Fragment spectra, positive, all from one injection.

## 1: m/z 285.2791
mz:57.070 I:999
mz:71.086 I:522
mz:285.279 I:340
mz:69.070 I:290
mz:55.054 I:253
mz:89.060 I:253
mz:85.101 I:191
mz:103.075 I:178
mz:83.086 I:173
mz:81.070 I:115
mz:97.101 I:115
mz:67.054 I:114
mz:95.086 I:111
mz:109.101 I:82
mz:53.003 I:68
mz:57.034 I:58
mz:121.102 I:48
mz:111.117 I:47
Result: Tentatively stearic acid, CCCCCCCCCCCCCCCCCC(=O)O or a related isomer (C18H36O2, [M+H]+). Class: Fatty Acyls. Confidence 0.51. Observed at 1.0 min.
Candidates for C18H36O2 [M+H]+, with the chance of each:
  stearic acid, CCCCCCCCCCCCCCCCCC(=O)O, p=0.51
  ethyl hexadecanoate, CCCCCCCCCCCCCCCC(=O)OCC, p=0.06
  none of these, p=0.43

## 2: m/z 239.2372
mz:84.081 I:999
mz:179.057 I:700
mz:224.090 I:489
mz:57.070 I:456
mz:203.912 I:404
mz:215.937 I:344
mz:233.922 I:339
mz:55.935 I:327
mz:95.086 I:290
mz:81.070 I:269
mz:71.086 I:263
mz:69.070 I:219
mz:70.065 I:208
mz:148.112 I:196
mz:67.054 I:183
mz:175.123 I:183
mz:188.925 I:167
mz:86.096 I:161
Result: By mass alone: 95.086 C7H11+, 81.070 C6H9+, 57.070 C4H9+. Observed at 1.0 min.

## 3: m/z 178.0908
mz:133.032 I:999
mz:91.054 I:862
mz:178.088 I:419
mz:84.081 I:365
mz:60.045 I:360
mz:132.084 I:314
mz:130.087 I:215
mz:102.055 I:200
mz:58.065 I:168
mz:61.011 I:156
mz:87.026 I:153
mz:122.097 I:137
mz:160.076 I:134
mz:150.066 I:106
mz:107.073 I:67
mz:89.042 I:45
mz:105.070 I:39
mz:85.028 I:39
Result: Tentative composition C7H16NO2S+. The call may need more than this one scan. Confidence 0.69. Observed at 1.1 min.
Candidates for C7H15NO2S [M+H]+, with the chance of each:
  2-(dimethylamino)-4-methylsulfanylbutanoic acid, CSCCC(C(=O)O)N(C)C, p=0.22
  2-(ethylamino)-4-methylsulfanylbutanoic acid, CCNC(CCSC)C(=O)O, p=0.04
  none of these, p=0.74

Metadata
Sample origin: Mus musculus
Instrument: Q Exactive
Sample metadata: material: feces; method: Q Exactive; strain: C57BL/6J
Title: Hyperglycemic Gut Antibiotic Resilience
Repository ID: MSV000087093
